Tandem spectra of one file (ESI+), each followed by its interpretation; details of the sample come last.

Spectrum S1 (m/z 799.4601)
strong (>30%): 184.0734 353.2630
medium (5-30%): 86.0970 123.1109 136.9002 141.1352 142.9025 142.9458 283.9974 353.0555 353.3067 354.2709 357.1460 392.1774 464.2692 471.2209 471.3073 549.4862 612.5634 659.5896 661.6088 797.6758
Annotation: Small ions: 86.0970 C5H12N+. tR 505 s.

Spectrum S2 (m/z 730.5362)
strong (>30%): 184.0718 [C5H15NO4P+] 589.5166 [C38H69O4+] 590.5204
medium (5-30%): 83.0876 129.1288 [C8H17O+] 157.1142 185.0758 186.1461 206.0855 236.0986 266.0687 306.2828 326.8287 344.2618 348.7280 379.3438 481.2974 494.3103 591.5466 591.6135 607.5493 686.4320
Annotation: Best ion formula, uncertain: C40H77NO8P+. Confidence 0.83. tR 520 s.

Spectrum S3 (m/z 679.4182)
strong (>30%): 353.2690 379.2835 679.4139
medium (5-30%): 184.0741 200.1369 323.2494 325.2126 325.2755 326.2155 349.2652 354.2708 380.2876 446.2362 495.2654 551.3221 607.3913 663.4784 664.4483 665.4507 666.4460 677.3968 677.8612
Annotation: Best ion formula, uncertain: C39H60NaO8+. This ion alone may not settle the call. tR 512 s.

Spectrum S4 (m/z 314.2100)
strong (>30%): 175.0623 188.0706 [C11H10NO2+]
medium (5-30%): 90.1214 108.0872 130.0271 132.0455 [C8H6NO+] 146.0585 161.0480 172.0781 174.0521 176.0637 186.0562 [C11H8NO2+] 187.0503 189.0782 201.0768 207.0541 216.1187 243.1141 271.2198 296.3216 312.1939 314.2129 [precursor]
Annotation: Likely formula C20H27NO2 ([M+H]+, ion C20H28NO2+). Confidence 0.81. tR 516 s.
Possible structures for C20H27NO2 [M+H]+ (probability): 1-hydroxy-2-[(Z)-undec-4-enyl]quinolin-4-one, CCCCCCC=CCCCc1cc(=O)c2ccccc2n1O 10% | none of these 90%

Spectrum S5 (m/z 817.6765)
strong (>30%): 184.0729 [C5H15NO4P+]
medium (5-30%): 116.9912 125.0008 [C2H6O4P+] 179.1485 184.0182 185.0764 218.2076 272.7744 310.3149 329.1876 341.2045 341.2485 [C23H33O2+] 376.2653 [C26H34NO+] 416.2017 417.1065 472.2185 629.5303 644.2691 759.5339 760.4984 761.5403 815.4821
Annotation: A weak lead: PC O-38:2, C46H90NO7P, [M+NH4]+. This scan alone may not settle the call. Confidence 0.70. tR 451 s.

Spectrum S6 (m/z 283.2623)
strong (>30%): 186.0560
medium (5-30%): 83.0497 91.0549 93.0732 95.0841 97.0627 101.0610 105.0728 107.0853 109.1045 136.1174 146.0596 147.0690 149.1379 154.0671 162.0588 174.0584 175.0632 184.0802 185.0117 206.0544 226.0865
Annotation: Best ion formula, uncertain: C18H35O2+. This scan alone may not settle the call. Much of the strong signal is not assigned to this ion. tR 541 s.

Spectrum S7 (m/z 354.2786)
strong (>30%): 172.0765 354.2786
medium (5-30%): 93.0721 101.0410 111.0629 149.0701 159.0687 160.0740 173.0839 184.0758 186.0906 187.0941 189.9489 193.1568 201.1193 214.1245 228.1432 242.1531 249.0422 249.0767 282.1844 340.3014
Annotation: Likely formula C24H35NO ([M+H]+, ion C24H36NO+). tR 495 s.

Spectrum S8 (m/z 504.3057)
strong (>30%): 341.3047 [C21H41O3+] 461.2606 [C21H43NaO7P+ loss of C2H5N]
medium (5-30%): 109.1066 120.9633 135.1151 136.0526 137.0654 176.9998 177.0606 195.0049 243.3068 255.2352 270.8440 272.9122 329.9598 342.3087 346.9714 363.2844 [C21H40NaO3+] 381.2958 [C21H42NaO4+] 457.2460 462.2737 502.4055
Annotation: Probably LPE 18:0, C23H48NO7P, as [M+Na]+. Confidence 0.75. tR 440 s.

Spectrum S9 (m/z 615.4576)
strong (>30%): 319.2246
medium (5-30%): 125.1327 [C9H17+] 133.0848 151.1005 227.1262 233.1695 237.9257 254.1181 264.0461 317.2117 [C20H29O3+] 320.2246 321.2229 [C23H29O+] 322.0916 342.2400 356.3120 357.2168 409.2105 422.3878 477.2460 499.2170 501.9413 528.3145
Annotation: Best ion formula, uncertain: C36H64NaO6+. This spectrum alone may not be enough to confirm it. Confidence 0.62. tR 445 s.

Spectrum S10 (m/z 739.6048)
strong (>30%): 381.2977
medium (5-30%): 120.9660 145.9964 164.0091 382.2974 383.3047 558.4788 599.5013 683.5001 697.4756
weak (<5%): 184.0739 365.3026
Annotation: The ion is C42H84NaO8+. This scan alone may not settle the call. Confidence 0.94. tR 544 s.

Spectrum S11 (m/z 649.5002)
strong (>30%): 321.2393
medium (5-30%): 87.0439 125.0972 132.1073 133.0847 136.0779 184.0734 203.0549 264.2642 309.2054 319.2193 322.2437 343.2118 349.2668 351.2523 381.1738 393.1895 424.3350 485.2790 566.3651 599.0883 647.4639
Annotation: Small ions: 125.0972 C8H13O+, 87.0439 C4H7O2+. Tentative formulas, best first: C34H69N2O9+ (67% of fragment height). tR 470 s.

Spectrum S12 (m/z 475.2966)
strong (>30%): 251.0466 [C12H12O4P+] 307.1091 [C16H20O4P+] 363.1719 [C20H28O4P+]
medium (5-30%): 184.0739 252.0499 269.0570 308.1144 364.1745 365.1760
weak (<5%): 153.0651 227.9210 419.2432
Annotation: Likely formula C28H43O4P ([M+H]+, ion C28H44O4P+). Class: Organic phosphoric acids and derivatives. Confidence 0.86. tR 493 s.
Possible structures for C28H43O4P [M+H]+ (probability): bis(2,4-ditert-butylphenyl) hydrogen phosphate, CC(C)(C)c1ccc(OP(=O)(O)Oc2ccc(C(C)(C)C)cc2C(C)(C)C)c(C(C)(C)C)c1 30% | bis(2,6-ditert-butylphenyl) hydrogen phosphate, CC(C)(C)c1cccc(C(C)(C)C)c1OP(=O)(O)Oc1c(C(C)(C)C)cccc1C(C)(C)C 7% | CC(C)(C)CC(C)(C)c1ccc(OP(=O)(O)Oc2ccc(C(C)(C)CC(C)(C)C)cc2)cc1 4% | bis(3,5-ditert-butylphenyl) hydrogen phosphate, CC(C)(C)c1cc(OP(=O)(O)Oc2cc(C(C)(C)C)cc(C(C)(C)C)c2)cc(C(C)(C)C)c1 3% | none of these 56%

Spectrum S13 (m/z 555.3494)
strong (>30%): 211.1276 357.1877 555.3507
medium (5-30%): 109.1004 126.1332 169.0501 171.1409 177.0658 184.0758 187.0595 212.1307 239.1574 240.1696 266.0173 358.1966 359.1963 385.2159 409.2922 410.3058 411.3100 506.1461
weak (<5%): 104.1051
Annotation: Best ion formula, uncertain: C28H52NaO9+. tR 487 s.

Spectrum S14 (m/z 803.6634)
strong (>30%): 184.0738 [C5H15NO4P+]
medium (5-30%): 70.0703 140.0745 144.0907 164.9234 185.0774 264.2662 317.0957 365.3255 392.2758 400.2492 412.9109 413.1452 437.2614 454.2710 550.4838 [C34H64NO4+] 659.6017 661.6130 663.4619 685.4273 736.3369 742.5532
Annotation: A weak lead: SM 40:1;O3, C45H91N2O7P, [M+H]+. Confidence 0.68. tR 485 s.

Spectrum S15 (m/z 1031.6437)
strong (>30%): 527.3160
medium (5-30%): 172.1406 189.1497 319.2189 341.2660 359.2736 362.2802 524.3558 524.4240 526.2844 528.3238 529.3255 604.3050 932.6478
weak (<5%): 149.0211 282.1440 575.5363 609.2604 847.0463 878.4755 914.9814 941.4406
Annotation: Best ion formula, uncertain: C52H96NaO18+. This scan alone may not settle the call. Much of the strong signal is not assigned to this ion. tR 444 s.

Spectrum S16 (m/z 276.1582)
strong (>30%): 175.0624
medium (5-30%): 91.0544 [C7H7+] 104.0546 105.0689 [C8H9+] 118.0623 119.0753 129.0659 131.0677 146.0623 147.0699 172.0629 174.0552 [C10H8NO2+] 177.0698 178.0753 179.0847 [C14H11+ loss of C2H11NO3] 186.0540 188.0710 [C11H10NO2+ loss of C5H12O] 192.0509 202.0856 [C12H12NO2+ loss of C4H10O] 203.0902 258.1911 274.2164
Annotation: Likely formula C16H21NO3 ([M+H]+, ion C16H22NO3+). Confidence 0.81. tR 512 s.
Possible structures for C16H21NO3 [M+H]+ (probability): 3-hydroxy-2-(7-hydroxyheptyl)-1H-quinolin-4-one, OCCCCCCCc1nc2ccccc2c(O)c1O (in silico) 8% | CCCC(O)CCCc1nc2ccccc2c(O)c1O (in silico) 4% | none of these 88%

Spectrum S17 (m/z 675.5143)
strong (>30%): 321.2398 377.2675
medium (5-30%): 322.2422 378.2691
weak (<5%): 319.2279 [C20H31O3+] 323.2492
Annotation: Best ion formula, uncertain: C39H72NaO7+. Confidence 0.50. tR 475 s.

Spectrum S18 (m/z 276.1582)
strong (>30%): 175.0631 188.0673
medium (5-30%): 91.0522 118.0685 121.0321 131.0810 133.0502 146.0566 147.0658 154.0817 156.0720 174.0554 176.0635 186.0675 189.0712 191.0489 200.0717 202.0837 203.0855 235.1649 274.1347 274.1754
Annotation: Best ion formula, uncertain: C16H22NO3+. Much of the strong signal is not assigned to this ion. tR 479 s.

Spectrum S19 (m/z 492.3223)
strong (>30%): 251.0468 307.1084 [C18H15N2O3+] 308.1091 363.1699 [C22H23N2O3+]
medium (5-30%): 152.0578 160.1186 161.0910 [C6H13N2O3+] 175.0154 198.0806 198.9853 218.1310 219.1862 [C14H23N2+] 235.7325 252.0493 287.0572 296.1577 303.1844 [C21H23N2+] 337.2244 352.7901 363.0757 364.1773 419.2346 [C26H31N2O3+ loss of C4H11N]
Annotation: Best ion formula, uncertain: C30H42N3O3+. This scan alone may not settle the call. Confidence 0.75. tR 493 s.

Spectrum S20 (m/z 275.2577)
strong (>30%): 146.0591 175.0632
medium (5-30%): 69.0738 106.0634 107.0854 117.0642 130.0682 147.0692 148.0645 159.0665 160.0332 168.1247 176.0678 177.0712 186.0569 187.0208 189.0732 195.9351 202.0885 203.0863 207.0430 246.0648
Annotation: Best ion formula, uncertain: C16H35O3+. This ion alone may not settle the call. Much of the strong signal is not assigned to this ion. tR 536 s.

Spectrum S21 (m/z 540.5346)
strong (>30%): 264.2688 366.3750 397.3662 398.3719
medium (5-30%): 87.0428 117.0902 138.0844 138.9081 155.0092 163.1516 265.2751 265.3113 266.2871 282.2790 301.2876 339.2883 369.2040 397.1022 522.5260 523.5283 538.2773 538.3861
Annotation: Best ion formula, uncertain: C34H70NO3+. tR 530 s.

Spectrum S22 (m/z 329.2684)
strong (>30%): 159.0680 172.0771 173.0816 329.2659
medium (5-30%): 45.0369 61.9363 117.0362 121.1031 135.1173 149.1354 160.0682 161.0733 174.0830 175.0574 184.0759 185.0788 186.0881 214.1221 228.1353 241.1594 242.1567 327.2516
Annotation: Best ion formula, uncertain: C22H34NO+. What was isolated is the M+1 isotope of that ion. tR 469 s.

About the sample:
Organism listed for the study: Homo sapiens
Instrument: maXis
Preparation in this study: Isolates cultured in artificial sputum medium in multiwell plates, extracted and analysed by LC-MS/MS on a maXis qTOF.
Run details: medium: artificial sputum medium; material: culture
Title: CF Strains ASM Media
